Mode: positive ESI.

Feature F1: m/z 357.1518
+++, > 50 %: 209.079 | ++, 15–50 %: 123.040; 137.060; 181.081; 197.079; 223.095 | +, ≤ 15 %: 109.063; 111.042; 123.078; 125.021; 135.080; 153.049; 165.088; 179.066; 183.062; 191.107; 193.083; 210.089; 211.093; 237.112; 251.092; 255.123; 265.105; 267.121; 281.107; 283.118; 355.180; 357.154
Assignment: C15H26NaO8+; most likely C15H26O8 as [M+Na]+. No structure assigned. RT = 765 s.
Assigned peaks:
357.154: C15H26NaO8+ precursor
283.118: C14H19O6+ (loss of CH7NaO2)
265.105: C12H18NaO5+ (loss of C3H8O3)
255.123: C13H19O5+
251.092: C13H15O5+
223.095: C12H15O4+
191.107: C12H15O2+
183.062: C7H12NaO4+
165.088: C8H14NaO2+
135.080: C9H11O+
125.021: C4H6NaO3+
111.042: C4H8NaO2+
109.063: C5H10NaO+

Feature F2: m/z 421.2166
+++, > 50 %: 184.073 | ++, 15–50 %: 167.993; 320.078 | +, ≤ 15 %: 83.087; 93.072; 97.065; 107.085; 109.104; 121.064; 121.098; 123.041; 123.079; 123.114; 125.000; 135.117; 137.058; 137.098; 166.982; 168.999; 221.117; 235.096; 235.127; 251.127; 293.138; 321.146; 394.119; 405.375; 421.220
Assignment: By mass alone: 135.117 C10H15+, 97.065 C6H9O+. RT = 553 s

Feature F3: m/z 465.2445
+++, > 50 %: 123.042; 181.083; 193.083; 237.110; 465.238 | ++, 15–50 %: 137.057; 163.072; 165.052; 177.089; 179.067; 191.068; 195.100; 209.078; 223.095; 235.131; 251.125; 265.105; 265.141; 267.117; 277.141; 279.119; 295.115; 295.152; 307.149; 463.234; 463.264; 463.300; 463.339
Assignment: No confident match or formula. RT = 778 s

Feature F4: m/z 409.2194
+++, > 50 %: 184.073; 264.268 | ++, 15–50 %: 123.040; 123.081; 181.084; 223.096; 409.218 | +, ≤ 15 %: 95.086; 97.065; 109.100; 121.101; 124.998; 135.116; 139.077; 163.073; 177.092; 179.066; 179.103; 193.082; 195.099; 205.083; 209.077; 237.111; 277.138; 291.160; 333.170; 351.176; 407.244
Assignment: By mass alone: 135.116 C10H15+, 121.101 C9H13+, 97.065 C6H9O+. RT = 568 s

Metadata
Source given for the study: food metagenome
Instrument: maXis
Sample: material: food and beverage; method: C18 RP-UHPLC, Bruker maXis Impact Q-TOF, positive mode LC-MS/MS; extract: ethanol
Title: Global Foodomics dataset 3500
Accession: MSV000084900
